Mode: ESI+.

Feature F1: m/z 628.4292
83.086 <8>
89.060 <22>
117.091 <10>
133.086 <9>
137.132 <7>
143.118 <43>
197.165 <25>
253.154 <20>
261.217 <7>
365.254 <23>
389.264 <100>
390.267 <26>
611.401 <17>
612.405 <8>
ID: By mass alone: 143.118 C7H15N2O+, 137.132 C10H17+, 117.091 C6H13O2+, 89.060 C4H9O2+, 83.086 C6H11+. Commonly read as 89.060 (polyethylene glycol unit), though other structures fit. Formula candidates: C31H58N5O8+ (score 0.29, explains 90%). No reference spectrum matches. Retention time: 4.2 min.

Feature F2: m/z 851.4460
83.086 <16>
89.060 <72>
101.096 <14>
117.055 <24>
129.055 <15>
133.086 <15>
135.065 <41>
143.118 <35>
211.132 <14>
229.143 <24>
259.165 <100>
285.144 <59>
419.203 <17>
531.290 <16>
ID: By mass alone: 143.118 C7H15N2O+, 129.055 C6H9O3+, 117.055 C5H9O3+, 101.096 C6H13O+, 89.060 C4H9O2+, 83.086 C6H11+. Commonly read as 89.060 (polyethylene glycol unit), though other structures fit. No confident formula. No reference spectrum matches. Retention time: 4.2 min.

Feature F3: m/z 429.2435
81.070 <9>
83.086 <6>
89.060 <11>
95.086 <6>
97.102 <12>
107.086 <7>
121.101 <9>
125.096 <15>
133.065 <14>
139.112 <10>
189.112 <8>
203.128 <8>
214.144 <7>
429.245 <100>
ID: By mass alone: 139.112 C9H15O+, 125.096 C8H13O+, 121.101 C9H13+, 107.086 C8H11+, 97.102 C7H13+, 95.086 C7H11+, 89.060 C4H9O2+, 83.086 C6H11+, 81.070 C6H9+. Commonly read as 89.060 (polyethylene glycol unit), though other structures fit. Formula candidates: C17H37N2O10+ (score 0.11, explains 92%). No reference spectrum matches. Retention time: 4.2 min.

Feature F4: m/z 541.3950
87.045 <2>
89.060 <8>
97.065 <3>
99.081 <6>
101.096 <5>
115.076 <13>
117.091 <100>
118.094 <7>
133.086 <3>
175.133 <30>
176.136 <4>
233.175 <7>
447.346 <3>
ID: Tentatively PPG (9), CC(O)COC(C)COC(C)COC(C)COC(C)COC(C)COC(C)COC(C)COC(C)CO (C27H56O10, [M+H]+). Retention time: 4.2 min.
Chance of each structure for C27H56O10 [M+H]+: PPG (9), CC(O)COC(C)COC(C)COC(C)COC(C)COC(C)COC(C)COC(C)COC(C)CO 0.67 | other 0.33
Fragment ions: 233.175 C12H25O4+ | 175.133 C9H19O3+ | 117.091 C6H13O2+ | 115.076 C6H11O2+ | 101.096 C6H13O+ | 99.081 C6H11O+ | 89.060 C4H9O2+

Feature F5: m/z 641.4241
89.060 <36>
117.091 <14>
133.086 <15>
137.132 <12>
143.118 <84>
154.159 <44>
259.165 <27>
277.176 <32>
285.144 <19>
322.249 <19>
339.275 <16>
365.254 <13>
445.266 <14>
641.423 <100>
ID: By mass alone: 154.159 C10H20N+, 143.118 C7H15N2O+, 137.132 C10H17+, 117.091 C6H13O2+, 89.060 C4H9O2+. Commonly read as 89.060 (polyethylene glycol unit), though other structures fit. No confident formula. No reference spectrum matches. Retention time: 4.2 min.

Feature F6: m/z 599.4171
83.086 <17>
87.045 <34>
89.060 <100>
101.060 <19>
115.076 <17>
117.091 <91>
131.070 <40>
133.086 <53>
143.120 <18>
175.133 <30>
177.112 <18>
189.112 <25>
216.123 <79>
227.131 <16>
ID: By mass alone: 131.070 C6H11O3+, 117.091 C6H13O2+, 115.076 C6H11O2+, 101.060 C5H9O2+, 89.060 C4H9O2+, 87.045 C4H7O2+, 83.086 C6H11+. Commonly read as 89.060 (polyethylene glycol unit), though other structures fit. No confident formula. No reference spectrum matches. Retention time: 4.2 min.

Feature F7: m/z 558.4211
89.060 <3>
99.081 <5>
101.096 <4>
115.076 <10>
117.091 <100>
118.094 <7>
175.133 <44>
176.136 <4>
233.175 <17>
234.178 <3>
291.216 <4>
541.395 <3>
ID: Tentatively PPG (9), CC(O)COC(C)COC(C)COC(C)COC(C)COC(C)COC(C)COC(C)COC(C)CO (C27H56O10, [M+NH4]+). Retention time: 4.2 min.
Chance of each structure for C27H56O10 [M+NH4]+: PPG (9), CC(O)COC(C)COC(C)COC(C)COC(C)COC(C)COC(C)COC(C)COC(C)CO 0.67 | other 0.33
Fragment ions: 291.216 C15H31O5+ | 233.175 C12H25O4+ | 175.133 C9H19O3+ | 117.091 C6H13O2+ | 115.076 C6H11O2+ | 101.096 C6H13O+ | 99.081 C6H11O+

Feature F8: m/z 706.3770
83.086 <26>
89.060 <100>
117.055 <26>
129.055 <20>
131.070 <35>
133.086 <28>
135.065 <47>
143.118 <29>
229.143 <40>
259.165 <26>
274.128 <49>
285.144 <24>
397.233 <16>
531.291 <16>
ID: By mass alone: 143.118 C7H15N2O+, 131.070 C6H11O3+, 129.055 C6H9O3+, 117.055 C5H9O3+, 89.060 C4H9O2+, 83.086 C6H11+. Commonly read as 89.060 (polyethylene glycol unit), though other structures fit. No confident formula. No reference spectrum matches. Retention time: 4.2 min.

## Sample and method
Organism: Homo sapiens
Mass spectrometer: Q Exactive
Preparation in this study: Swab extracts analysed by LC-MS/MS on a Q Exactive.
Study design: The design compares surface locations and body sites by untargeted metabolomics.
Material: skin swab
Area: left
Project: MS Human habitat Group 3
Repository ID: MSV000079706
